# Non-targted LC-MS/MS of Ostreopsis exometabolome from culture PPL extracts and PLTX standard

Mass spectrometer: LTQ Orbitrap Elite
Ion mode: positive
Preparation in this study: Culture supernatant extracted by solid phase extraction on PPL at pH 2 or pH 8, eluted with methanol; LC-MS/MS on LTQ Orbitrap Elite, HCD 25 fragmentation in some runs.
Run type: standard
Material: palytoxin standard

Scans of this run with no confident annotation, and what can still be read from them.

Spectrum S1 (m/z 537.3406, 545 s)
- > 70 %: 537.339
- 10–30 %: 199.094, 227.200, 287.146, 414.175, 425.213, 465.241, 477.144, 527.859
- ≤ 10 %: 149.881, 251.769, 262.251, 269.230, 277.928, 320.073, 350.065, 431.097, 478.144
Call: Composition C28H50NaO8+; not identified further. A better scan would help confirm this.

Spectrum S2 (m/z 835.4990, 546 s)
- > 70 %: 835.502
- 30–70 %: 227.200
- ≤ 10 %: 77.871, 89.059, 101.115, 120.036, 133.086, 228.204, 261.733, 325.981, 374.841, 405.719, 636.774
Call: Low-mass fragments fit 133.086 C6H13O3+, 89.059 C4H9O2+.

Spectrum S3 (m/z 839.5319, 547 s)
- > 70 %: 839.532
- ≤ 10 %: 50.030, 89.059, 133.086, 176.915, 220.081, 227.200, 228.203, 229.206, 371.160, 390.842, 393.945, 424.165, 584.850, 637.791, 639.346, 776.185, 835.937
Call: Ion formula probably C40H80NaO16+. This ion alone may not settle the call.

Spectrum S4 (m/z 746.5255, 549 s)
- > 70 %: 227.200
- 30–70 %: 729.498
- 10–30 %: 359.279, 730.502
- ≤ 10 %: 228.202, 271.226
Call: [M+NH4]+ of C36H72O14; a weak lead is CCCCCCCCCCCC(=O)OCCOCCOCCOCCOCCOCCOCCOCCOCCOCCOCCOCCO or something close to it. Likely class: Fatty Acyls. (p = 0.68).
Peaks:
  729.498 = C36H73O14+ (NH3 lost)
  359.279 = C20H39O5+
  271.226 = C16H31O3+
  227.200 = C14H27O2+
Chance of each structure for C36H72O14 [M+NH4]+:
  CCCCCCCCCCCC(=O)OCCOCCOCCOCCOCCOCCOCCOCCOCCOCCOCCOCCO, p=0.68
  none of these, p=0.32

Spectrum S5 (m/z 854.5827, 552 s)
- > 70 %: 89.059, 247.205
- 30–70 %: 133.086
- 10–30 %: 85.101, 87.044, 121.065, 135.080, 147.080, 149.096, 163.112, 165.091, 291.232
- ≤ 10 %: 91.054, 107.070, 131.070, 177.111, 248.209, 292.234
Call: [M+NH4]+ of C43H80O15; a weak lead is CCCCCCCCCc1ccc(OCCOCCOCCOCCOCCOCCOCCOCCOCCOCCOCCOCCOCCOCCO)cc1 or something close to it. (p = 0.50).
Peaks:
  291.232 = C19H31O2+
  247.205 = C17H27O+
  177.111 = C8H17O4+
  165.091 = C10H13O2+
  163.112 = C11H15O+
  149.096 = C10H13O+
  147.080 = C10H11O+
  135.080 = C9H11O+
  133.086 = C6H13O3+
  131.070 = C6H11O3+
  121.065 = C8H9O+
  107.070 = C4H11O3+
  91.054 = C7H7+
  89.059 = C4H9O2+
  87.044 = C4H7O2+
  85.101 = C6H13+
Chance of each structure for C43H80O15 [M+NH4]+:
  CCCCCCCCCc1ccc(OCCOCCOCCOCCOCCOCCOCCOCCOCCOCCOCCOCCOCCOCCO)cc1, p=0.41
  CCCCCCC(C)(C)c1ccc(OCCOCCOCCOCCOCCOCCOCCOCCOCCOCCOCCOCCOCCOCCO)cc1, p=0.19
  none of these, p=0.40

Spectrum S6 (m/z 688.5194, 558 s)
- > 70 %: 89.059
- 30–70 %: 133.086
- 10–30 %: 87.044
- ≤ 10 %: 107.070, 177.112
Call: C34H74NO12+; most likely C34H70O12 as [M+NH4]+. No structure assigned. Likely class: Organooxygen compounds. (p = 0.85).
Peaks:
  177.112 = C8H17O4+
  133.086 = C6H13O3+
  107.070 = C4H11O3+
  89.059 = C4H9O2+
  87.044 = C4H7O2+
Chance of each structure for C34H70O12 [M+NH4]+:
  CCCCCCCCCCCCOCCOCCOCCOCCOCCOCCOCCOCCOCCOCCOCCO, p=0.36
  CCCCCCCCCCC(C)OCCOCCOCCOCCOCCOCCOCCOCCOCCOCCOCCO (in silico), p=0.04
  none of these, p=0.60

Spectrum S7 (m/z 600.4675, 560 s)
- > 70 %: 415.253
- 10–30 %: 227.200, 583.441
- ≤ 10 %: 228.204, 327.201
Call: [M+NH4]+ of C30H62O10; a weak lead is Polidocanol, CCCCCCCCCCCCOCCOCCOCCOCCOCCOCCOCCOCCOCCO or something close to it. Likely class: Organooxygen compounds. (p = 0.61).
Peaks:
  583.441 = C30H63O10+ (NH3 lost)
  415.253 = C18H39O10+ (C12H27N lost)
  327.201 = C14H31O8+
  227.200 = C14H27O2+
Chance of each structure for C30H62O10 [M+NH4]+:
  Polidocanol, CCCCCCCCCCCCOCCOCCOCCOCCOCCOCCOCCOCCOCCO, p=0.29
  CCCCCCCCCCC(C)OCCOCCOCCOCCOCCOCCOCCOCCOCCO (in silico), p=0.06
  none of these, p=0.65

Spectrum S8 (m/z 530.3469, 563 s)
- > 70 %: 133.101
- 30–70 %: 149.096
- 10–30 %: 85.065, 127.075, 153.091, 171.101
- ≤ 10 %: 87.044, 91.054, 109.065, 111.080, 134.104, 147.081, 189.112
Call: C31H48NO6+; most likely C31H44O6 as [M+NH4]+. No structure assigned. Likely class: Benzene and substituted derivatives. (p = 0.88).
Peaks:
  189.112 = C9H17O4+
  171.101 = C9H15O3+
  153.091 = C9H13O2+
  149.096 = C10H13O+
  147.081 = C10H11O+
  133.101 = C10H13+
  127.075 = C7H11O2+
  111.080 = C7H11O+
  109.065 = C7H9O+
  91.054 = C7H7+
  87.044 = C4H7O2+
  85.065 = C5H9O+

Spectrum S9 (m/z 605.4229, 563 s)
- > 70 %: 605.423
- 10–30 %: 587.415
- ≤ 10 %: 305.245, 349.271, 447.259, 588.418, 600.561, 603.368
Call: Composition C30H62NaO10+; not identified further. This ion alone may not settle the call.

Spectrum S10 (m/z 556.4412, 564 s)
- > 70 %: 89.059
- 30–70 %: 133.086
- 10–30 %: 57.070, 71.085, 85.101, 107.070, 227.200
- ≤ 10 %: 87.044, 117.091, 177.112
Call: Likely Octaethylene glycol monododecyl ether, CCCCCCCCCCCCOCCOCCOCCOCCOCCOCCOCCOCCO or a close isomer (C28H58O9, [M+NH4]+). Likely class: Organooxygen compounds. (p = 0.74).
Peaks:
  227.200 = C14H27O2+
  177.112 = C8H17O4+
  133.086 = C6H13O3+
  117.091 = C6H13O2+
  107.070 = C4H11O3+
  89.059 = C4H9O2+
  87.044 = C4H7O2+
  85.101 = C6H13+
  71.085 = C5H11+
  57.070 = C4H9+
Chance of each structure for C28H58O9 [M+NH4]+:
  Octaethylene glycol monododecyl ether, CCCCCCCCCCCCOCCOCCOCCOCCOCCOCCOCCOCCO, p=0.74
  none of these, p=0.26

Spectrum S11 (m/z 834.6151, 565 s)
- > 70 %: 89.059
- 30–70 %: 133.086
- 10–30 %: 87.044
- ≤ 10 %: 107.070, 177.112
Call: [M+NH4]+ of C41H84O15; a weak lead is CCCCCCCCCCCCCOCCOCCOCCOCCOCCOCCOCCOCCOCCOCCOCCOCCOCCOCCO or something close to it. Likely class: Organooxygen compounds. (p = 0.51).
Peaks:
  177.112 = C8H17O4+
  133.086 = C6H13O3+
  107.070 = C4H11O3+
  89.059 = C4H9O2+
  87.044 = C4H7O2+
Chance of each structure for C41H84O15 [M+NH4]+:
  CCCCCCCCCCCCCOCCOCCOCCOCCOCCOCCOCCOCCOCCOCCOCCOCCOCCOCCO, p=0.37
  CC(C)CCCCCCCCCCOCCOCCOCCOCCOCCOCCOCCOCCOCCOCCOCCOCCOCCOCCO, p=0.05
  none of these, p=0.58

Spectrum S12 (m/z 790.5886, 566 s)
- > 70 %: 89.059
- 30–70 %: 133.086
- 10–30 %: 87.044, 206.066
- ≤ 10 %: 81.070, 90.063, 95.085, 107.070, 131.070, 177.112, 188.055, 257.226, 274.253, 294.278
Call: Ion formula probably C39H84NO14+. (p = 0.58).
Peaks:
  294.278 = C19H36NO+
  274.253 = C19H32N+
  257.226 = C19H29+
  206.066 = C7H12NO6+
  188.055 = C7H10NO5+
  177.112 = C8H17O4+
  133.086 = C6H13O3+
  131.070 = C6H11O3+
  107.070 = C4H11O3+
  95.085 = C7H11+
  89.059 = C4H9O2+
  87.044 = C4H7O2+
  81.070 = C6H9+

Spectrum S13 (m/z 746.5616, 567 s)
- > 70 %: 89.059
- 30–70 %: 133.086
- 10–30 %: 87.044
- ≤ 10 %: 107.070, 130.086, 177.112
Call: C37H80NO13+; most likely C37H76O13 as [M+NH4]+. No structure assigned. Likely class: Organooxygen compounds. (p = 0.88).
Peaks:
  177.112 = C8H17O4+
  133.086 = C6H13O3+
  107.070 = C4H11O3+
  89.059 = C4H9O2+
  87.044 = C4H7O2+
Chance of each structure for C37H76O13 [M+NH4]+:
  CCCCCCCCCCCCCOCCOCCOCCOCCOCCOCCOCCOCCOCCOCCOCCOCCO, p=0.46
  CC(C)CCCCCCCCCCOCCOCCOCCOCCOCCOCCOCCOCCOCCOCCOCCOCCO, p=0.04
  none of these, p=0.50

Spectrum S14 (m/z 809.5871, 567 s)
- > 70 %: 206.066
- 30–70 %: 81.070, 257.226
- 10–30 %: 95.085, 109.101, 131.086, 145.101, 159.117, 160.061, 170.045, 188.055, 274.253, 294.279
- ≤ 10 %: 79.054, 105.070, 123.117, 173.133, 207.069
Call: Low-mass fragments fit 173.133 C13H17+, 159.117 C12H15+, 145.101 C11H13+, 131.086 C10H11+, 123.117 C9H15+, 109.101 C8H13+, 105.070 C8H9+, 95.085 C7H11+, 81.070 C6H9+, 79.054 C6H7+.

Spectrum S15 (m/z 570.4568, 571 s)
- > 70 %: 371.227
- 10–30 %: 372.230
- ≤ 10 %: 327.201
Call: Ion formula probably C29H64NO9+. (p = 0.65).
Peaks:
  371.227 = C16H35O9+ (C13H29N lost)
  327.201 = C14H31O8+
Chance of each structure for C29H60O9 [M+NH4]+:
  CCCCCCCCCCCC(C)OCCOCCOCCOCCOCCOCCOCCOCCO, p=0.26
  CCCCCCCCCCC(CC)OCCOCCOCCOCCOCCOCCOCCOCCO (in silico), p=0.03
  none of these, p=0.71

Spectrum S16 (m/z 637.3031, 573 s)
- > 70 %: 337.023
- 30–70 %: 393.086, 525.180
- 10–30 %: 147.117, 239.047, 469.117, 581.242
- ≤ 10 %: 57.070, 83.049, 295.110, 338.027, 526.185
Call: Ion formula probably C33H51O8P2+. (p = 0.58).
Peaks:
  581.242 = C29H43O8P2+ (C4H8 lost)
  525.180 = C25H35O8P2+ (C8H16 lost)
  469.117 = C21H27O8P2+ (C12H24 lost)
  393.086 = C15H23O8P2+
  337.023 = C11H15O8P2+
  295.110 = C15H20O4P+
  239.047 = C11H12O4P+
  147.117 = C11H15+
  83.049 = C5H7O+
  57.070 = C4H9+
Chance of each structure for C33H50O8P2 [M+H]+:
  CC(C)(C)c1ccc(OP2(=O)OCC3(CO2)COP(=O)(Oc2ccc(C(C)(C)C)cc2C(C)(C)C)OC3)c(C(C)(C)C)c1, p=0.47
  none of these, p=0.53

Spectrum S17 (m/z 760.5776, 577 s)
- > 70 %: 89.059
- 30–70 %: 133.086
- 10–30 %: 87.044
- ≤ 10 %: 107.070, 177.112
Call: [M+NH4]+ of C38H78O13; a weak lead is CCCCCCCCCCCCCCOCCOCCOCCOCCOCCOCCOCCOCCOCCOCCOCCOCCO or something close to it. Likely class: Organooxygen compounds. (p = 0.64).
Peaks:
  177.112 = C8H17O4+
  133.086 = C6H13O3+
  107.070 = C4H11O3+
  89.059 = C4H9O2+
  87.044 = C4H7O2+
Chance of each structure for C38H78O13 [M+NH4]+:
  CCCCCCCCCCCCCCOCCOCCOCCOCCOCCOCCOCCOCCOCCOCCOCCOCCO, p=0.64
  none of these, p=0.36

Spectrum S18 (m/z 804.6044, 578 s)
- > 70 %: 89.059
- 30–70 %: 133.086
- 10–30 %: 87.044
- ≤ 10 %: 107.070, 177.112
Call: Low-mass fragments fit 133.086 C6H13O3+, 107.070 C4H11O3+, 89.059 C4H9O2+, 87.044 C4H7O2+.

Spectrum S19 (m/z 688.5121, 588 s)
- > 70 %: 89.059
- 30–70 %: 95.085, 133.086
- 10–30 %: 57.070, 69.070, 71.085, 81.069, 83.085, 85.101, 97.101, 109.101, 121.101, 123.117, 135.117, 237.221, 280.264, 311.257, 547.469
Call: Low-mass fragments fit 135.117 C10H15+, 133.086 C6H13O3+, 123.117 C9H15+, 121.101 C9H13+, 109.101 C8H13+, 97.101 C7H13+, 95.085 C7H11+, 89.059 C4H9O2+, 85.101 C6H13+, 83.085 C6H11+, 81.069 C6H9+, 71.085 C5H11+, 69.070 C5H9+, 57.070 C4H9+.

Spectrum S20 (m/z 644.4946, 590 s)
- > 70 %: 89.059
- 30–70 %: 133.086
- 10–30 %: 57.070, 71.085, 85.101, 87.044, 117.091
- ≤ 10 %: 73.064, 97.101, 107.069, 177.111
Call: [M+NH4]+ of C32H66O11; a weak lead is CCCCCCCCCCCCOCCOCCOCCOCCOCCOCCOCCOCCOCCOCCO or something close to it. Likely class: Organooxygen compounds. (p = 0.52).
Peaks:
  177.111 = C8H17O4+
  133.086 = C6H13O3+
  117.091 = C6H13O2+
  107.069 = C4H11O3+
  97.101 = C7H13+
  89.059 = C4H9O2+
  87.044 = C4H7O2+
  85.101 = C6H13+
  73.064 = C4H9O+
  71.085 = C5H11+
  57.070 = C4H9+
Chance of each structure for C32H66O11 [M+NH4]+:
  CCCCCCCCCCCCOCCOCCOCCOCCOCCOCCOCCOCCOCCOCCO, p=0.52
  none of these, p=0.48

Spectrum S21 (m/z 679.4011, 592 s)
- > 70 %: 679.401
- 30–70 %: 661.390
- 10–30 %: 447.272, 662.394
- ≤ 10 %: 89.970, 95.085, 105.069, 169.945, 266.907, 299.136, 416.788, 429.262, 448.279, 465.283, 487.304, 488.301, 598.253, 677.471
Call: [M+Na]+ of C35H60O11; a weak lead is Monensin B, COC(C(C)C(=O)O)C(C)C1OC2(CCC(C)(C3CCC(C)(C4OC(C5OC(O)(CO)C(C)CC5C)CC4C)O3)O2)CC(O)C1C or something close to it. Likely class: Fatty Acyls. (p = 0.50).
Peaks:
  679.401 = C35H60NaO11+ precursor
  661.390 = C35H58NaO10+ (H2O lost)
  487.304 = C27H44NaO6+ (C8H16O5 lost)
  429.262 = C24H38NaO5+
  105.069 = C8H9+
  95.085 = C7H11+
Chance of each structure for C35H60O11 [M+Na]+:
  Monensin B, COC(C(C)C(=O)O)C(C)C1OC2(CCC(C)(C3CCC(C)(C4OC(C5OC(O)(CO)C(C)CC5C)CC4C)O3)O2)CC(O)C1C, p=0.35
  none of these, p=0.65

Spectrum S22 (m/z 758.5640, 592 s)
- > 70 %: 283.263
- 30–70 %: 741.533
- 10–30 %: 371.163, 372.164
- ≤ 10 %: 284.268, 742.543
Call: Unknown.

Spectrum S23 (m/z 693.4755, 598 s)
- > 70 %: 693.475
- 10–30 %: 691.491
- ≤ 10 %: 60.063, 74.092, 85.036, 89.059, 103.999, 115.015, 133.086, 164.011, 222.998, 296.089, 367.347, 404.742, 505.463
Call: Low-mass fragments fit 133.086 C6H13O3+, 89.059 C4H9O2+.

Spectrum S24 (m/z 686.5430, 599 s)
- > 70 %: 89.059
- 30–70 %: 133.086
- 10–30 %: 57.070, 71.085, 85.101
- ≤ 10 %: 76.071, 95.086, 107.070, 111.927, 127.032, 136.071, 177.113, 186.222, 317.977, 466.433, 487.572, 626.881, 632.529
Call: [M+NH4]+ of C35H72O11; a weak lead is CCCCCCCCCCCCCCCOCCOCCOCCOCCOCCOCCOCCOCCOCCOCCO or something close to it. Likely class: Organooxygen compounds. (p = 0.52).
Peaks:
  186.222 = C12H28N+
  177.113 = C8H17O4+
  133.086 = C6H13O3+
  107.070 = C4H11O3+
  95.086 = C7H11+
  89.059 = C4H9O2+
  85.101 = C6H13+
  71.085 = C5H11+
  57.070 = C4H9+
Chance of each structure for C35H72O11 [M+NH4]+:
  CCCCCCCCCCCCCCCOCCOCCOCCOCCOCCOCCOCCOCCOCCOCCO, p=0.40
  none of these, p=0.60

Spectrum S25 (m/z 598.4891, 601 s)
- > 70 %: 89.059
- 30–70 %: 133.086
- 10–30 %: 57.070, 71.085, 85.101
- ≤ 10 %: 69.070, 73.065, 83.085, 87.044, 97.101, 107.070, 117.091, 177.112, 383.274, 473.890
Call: [M+NH4]+ of C31H64O9; a weak lead is CCCCCCCCCCCCCCCOCCOCCOCCOCCOCCOCCOCCOCCO or something close to it. Likely class: Organooxygen compounds. (p = 0.63).
Peaks:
  117.091 = C6H13O2+
  107.070 = C4H11O3+
  97.101 = C7H13+
  87.044 = C4H7O2+
  85.101 = C6H13+
  83.085 = C6H11+
  73.065 = C4H9O+
  71.085 = C5H11+
  69.070 = C5H9+
  57.070 = C4H9+
Chance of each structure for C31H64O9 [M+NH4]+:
  CCCCCCCCCCCCCCCOCCOCCOCCOCCOCCOCCOCCOCCO, p=0.63
  none of these, p=0.37
